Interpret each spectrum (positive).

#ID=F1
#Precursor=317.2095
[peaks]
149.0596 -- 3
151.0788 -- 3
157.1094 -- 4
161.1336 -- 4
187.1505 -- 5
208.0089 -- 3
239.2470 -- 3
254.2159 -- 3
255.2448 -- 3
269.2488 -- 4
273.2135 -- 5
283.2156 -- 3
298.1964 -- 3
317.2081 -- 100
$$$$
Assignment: Best ion formula, uncertain: C18H30NaO3+. A better scan would help confirm this. It comes off at 5.9 min.

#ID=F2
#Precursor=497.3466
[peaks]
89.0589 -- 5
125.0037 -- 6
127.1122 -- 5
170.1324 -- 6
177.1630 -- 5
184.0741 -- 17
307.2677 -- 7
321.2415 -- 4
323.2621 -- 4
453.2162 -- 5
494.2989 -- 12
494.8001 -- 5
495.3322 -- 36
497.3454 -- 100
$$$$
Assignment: Low-mass fragments fit 127.1122 C8H15O+, 89.0589 C4H9O2+. It comes off at 5.9 min.

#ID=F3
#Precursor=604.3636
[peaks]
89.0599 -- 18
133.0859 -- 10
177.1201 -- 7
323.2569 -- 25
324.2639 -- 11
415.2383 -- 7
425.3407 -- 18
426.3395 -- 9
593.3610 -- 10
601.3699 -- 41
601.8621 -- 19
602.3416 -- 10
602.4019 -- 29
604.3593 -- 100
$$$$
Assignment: Low-mass fragments fit 133.0859 C6H13O3+, 89.0599 C4H9O2+. It comes off at 5.9 min.

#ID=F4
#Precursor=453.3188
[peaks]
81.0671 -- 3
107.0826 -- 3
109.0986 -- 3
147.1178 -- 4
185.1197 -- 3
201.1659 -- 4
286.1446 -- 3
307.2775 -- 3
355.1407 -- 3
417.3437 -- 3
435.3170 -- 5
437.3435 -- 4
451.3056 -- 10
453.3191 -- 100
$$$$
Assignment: Best ion formula, uncertain: C24H46NaO6+. A better scan would help confirm this. It comes off at 5.9 min.

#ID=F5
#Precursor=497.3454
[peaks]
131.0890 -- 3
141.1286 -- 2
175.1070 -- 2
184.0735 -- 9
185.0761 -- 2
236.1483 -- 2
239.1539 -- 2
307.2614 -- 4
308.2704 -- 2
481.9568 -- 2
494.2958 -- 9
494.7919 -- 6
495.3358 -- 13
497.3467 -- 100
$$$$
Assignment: Unassigned. It comes off at 5.9 min.

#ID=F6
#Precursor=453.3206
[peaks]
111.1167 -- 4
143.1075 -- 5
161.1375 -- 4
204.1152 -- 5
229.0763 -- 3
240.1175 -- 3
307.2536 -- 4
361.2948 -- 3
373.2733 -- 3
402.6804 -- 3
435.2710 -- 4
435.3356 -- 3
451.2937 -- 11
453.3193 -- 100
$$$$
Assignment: Best ion formula, uncertain: C24H46NaO6+. A better scan would help confirm this. It comes off at 6.0 min.

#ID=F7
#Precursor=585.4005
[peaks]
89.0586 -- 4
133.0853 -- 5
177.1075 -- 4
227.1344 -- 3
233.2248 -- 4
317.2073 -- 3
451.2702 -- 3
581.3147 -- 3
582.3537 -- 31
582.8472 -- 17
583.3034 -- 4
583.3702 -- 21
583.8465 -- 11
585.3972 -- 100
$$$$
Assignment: Not annotated. It comes off at 6.0 min.

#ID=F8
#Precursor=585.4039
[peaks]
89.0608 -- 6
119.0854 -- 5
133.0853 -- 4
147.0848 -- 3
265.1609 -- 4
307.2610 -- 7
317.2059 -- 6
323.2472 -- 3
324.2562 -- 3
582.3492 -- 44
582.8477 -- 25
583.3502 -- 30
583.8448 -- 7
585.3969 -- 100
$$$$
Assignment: Low-mass fragments fit 119.0854 C9H11+. It comes off at 6.0 min.

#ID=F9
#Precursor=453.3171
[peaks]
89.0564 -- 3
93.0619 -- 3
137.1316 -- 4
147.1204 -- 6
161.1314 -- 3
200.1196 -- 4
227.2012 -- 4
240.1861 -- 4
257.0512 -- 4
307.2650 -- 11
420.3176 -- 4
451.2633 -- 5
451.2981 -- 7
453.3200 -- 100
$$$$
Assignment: Best ion formula, uncertain: C24H46NaO6+. A better scan would help confirm this. It comes off at 6.0 min.

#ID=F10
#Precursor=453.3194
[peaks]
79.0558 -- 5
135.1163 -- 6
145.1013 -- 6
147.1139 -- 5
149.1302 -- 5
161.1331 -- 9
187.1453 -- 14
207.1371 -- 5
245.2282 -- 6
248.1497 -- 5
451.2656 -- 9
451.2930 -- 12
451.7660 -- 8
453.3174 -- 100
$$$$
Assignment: Best ion formula, uncertain: C24H46NaO6+. A better scan would help confirm this. It comes off at 6.0 min.

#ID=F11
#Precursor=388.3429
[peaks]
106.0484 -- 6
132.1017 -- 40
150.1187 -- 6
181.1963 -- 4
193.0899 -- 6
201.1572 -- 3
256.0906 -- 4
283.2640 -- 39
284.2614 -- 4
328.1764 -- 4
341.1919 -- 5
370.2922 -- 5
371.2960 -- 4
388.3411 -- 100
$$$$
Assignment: Best ion formula, uncertain: C22H46NO4+. It comes off at 6.0 min.

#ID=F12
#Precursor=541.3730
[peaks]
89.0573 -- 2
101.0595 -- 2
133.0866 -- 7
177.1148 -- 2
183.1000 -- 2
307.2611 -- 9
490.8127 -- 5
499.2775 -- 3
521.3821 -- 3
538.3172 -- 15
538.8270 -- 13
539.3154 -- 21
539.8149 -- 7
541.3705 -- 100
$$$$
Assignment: Low-mass fragments fit 101.0595 C5H9O2+. It comes off at 6.0 min.

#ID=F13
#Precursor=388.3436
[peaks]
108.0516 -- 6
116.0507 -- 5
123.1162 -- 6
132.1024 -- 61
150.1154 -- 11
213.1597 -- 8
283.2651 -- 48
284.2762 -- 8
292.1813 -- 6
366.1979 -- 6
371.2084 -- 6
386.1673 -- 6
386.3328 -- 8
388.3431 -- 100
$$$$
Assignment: The ion is C22H46NO4+. A better scan would help confirm this. It comes off at 6.0 min.

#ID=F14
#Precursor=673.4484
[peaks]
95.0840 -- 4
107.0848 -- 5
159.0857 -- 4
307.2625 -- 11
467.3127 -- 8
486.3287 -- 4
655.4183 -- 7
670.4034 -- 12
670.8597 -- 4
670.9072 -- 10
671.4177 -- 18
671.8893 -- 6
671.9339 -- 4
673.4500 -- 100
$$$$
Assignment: Low-mass fragments fit 107.0848 C8H11+. It comes off at 6.0 min.

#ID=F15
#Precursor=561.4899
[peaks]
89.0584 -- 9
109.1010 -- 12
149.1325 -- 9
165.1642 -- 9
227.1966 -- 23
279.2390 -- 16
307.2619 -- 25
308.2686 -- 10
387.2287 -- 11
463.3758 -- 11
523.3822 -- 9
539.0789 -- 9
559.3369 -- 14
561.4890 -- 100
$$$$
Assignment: Best ion formula, uncertain: C36H65O4+. A better scan would help confirm this. It comes off at 6.0 min.

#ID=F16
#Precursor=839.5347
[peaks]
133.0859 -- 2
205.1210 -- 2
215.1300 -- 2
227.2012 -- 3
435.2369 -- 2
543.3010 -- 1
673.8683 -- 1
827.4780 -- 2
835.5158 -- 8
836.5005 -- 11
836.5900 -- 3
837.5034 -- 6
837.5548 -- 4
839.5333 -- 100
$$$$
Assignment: Best ion formula, uncertain: C40H80NaO16+. Another ion of the same compound would help confirm this. It comes off at 6.1 min.

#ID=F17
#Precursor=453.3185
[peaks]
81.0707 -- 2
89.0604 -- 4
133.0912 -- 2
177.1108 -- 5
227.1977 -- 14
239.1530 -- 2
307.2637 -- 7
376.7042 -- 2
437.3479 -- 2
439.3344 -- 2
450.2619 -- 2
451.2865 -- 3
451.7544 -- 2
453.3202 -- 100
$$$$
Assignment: Best ion formula, uncertain: C24H46NaO6+. A better scan would help confirm this. It comes off at 6.1 min.

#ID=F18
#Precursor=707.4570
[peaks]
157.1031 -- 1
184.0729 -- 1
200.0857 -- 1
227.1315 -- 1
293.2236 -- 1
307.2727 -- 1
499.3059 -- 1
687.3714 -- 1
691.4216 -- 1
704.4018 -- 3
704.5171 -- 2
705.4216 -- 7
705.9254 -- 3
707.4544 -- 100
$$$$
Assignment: Best ion formula, uncertain: C34H68NaO13+. A better scan would help confirm this. It comes off at 6.1 min.

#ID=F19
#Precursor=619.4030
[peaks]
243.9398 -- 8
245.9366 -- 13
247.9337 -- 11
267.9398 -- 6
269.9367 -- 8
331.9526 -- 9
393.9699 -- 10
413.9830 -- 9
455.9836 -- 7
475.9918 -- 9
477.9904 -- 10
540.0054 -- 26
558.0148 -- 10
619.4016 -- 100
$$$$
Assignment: The ion is C30H60NaO11+. A better scan would help confirm this. It comes off at 6.1 min.

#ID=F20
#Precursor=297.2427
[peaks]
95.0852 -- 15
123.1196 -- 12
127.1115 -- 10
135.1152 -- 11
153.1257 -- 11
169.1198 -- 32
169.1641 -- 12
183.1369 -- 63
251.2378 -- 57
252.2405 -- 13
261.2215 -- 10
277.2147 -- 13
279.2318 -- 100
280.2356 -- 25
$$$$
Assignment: Likely formula C18H32O3 ([M+H]+, ion C18H33O3+). It comes off at 6.2 min.

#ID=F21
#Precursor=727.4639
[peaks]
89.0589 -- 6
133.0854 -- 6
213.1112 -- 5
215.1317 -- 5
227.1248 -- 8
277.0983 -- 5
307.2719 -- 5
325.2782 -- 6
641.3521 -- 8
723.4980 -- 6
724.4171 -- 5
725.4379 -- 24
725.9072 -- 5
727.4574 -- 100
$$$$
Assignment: Best ion formula, uncertain: C39H67O12+. A better scan would help confirm this. It comes off at 6.2 min.

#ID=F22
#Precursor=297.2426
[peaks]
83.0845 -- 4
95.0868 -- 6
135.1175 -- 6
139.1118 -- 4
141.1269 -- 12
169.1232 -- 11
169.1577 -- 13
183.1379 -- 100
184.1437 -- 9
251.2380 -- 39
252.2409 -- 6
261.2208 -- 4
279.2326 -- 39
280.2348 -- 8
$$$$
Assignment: Likely formula C18H32O3 ([M+H]+, ion C18H33O3+). (p = 0.88). It comes off at 6.2 min.
Assigned peaks: 83.0845 C6H11+ | 135.1175 C10H15+ | 139.1118 C9H15O+ | 141.1269 C9H17O+ | 169.1577 C11H21O+ | 183.1379 C11H19O2+ | 261.2208 C18H29O+ (loss of 2 H2O) | 279.2326 C18H31O2+ (loss of H2O)

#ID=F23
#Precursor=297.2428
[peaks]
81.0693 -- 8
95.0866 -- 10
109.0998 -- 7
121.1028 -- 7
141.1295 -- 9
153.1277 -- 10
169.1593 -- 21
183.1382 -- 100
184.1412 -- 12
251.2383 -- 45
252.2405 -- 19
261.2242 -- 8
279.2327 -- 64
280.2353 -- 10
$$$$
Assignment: Likely formula C18H32O3 ([M+H]+, ion C18H33O3+). It comes off at 6.2 min.

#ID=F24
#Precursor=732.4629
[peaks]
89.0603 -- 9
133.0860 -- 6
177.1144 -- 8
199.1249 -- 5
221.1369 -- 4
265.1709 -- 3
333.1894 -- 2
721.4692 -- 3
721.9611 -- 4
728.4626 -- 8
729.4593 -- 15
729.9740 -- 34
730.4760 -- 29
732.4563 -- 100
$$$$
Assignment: Low-mass fragments fit 133.0860 C6H13O3+, 89.0603 C4H9O2+. It comes off at 6.2 min.

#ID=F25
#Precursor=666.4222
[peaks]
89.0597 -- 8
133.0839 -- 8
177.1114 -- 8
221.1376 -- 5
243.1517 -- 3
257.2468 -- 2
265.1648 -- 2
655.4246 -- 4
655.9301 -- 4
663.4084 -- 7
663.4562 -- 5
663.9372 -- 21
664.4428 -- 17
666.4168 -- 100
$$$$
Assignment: Low-mass fragments fit 89.0597 C4H9O2+. It comes off at 6.3 min.

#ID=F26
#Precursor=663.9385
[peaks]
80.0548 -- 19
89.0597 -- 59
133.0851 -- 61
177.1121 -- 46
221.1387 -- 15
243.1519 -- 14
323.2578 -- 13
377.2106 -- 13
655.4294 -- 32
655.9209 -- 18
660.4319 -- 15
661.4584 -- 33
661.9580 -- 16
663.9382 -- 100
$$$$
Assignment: Low-mass fragments fit 89.0597 C4H9O2+. It comes off at 6.3 min.

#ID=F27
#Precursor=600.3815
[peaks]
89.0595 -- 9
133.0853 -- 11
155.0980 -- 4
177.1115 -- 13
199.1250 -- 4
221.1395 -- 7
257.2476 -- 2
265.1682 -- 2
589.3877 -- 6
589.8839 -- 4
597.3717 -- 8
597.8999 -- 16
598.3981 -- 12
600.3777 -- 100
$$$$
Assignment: Low-mass fragments fit 89.0595 C4H9O2+. It comes off at 6.3 min.

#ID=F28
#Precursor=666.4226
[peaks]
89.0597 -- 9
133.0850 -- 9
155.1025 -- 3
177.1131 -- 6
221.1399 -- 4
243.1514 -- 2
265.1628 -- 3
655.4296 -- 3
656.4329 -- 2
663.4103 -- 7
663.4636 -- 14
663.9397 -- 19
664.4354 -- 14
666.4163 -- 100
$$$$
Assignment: Low-mass fragments fit 89.0597 C4H9O2+. It comes off at 6.3 min.

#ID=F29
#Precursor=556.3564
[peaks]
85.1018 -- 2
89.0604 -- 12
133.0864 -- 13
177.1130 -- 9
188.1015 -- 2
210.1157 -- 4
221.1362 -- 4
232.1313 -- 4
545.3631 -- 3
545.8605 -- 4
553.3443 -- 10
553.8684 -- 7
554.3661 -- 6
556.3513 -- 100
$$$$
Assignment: Low-mass fragments fit 133.0864 C6H13O3+, 85.1018 C6H13+. It comes off at 6.3 min.
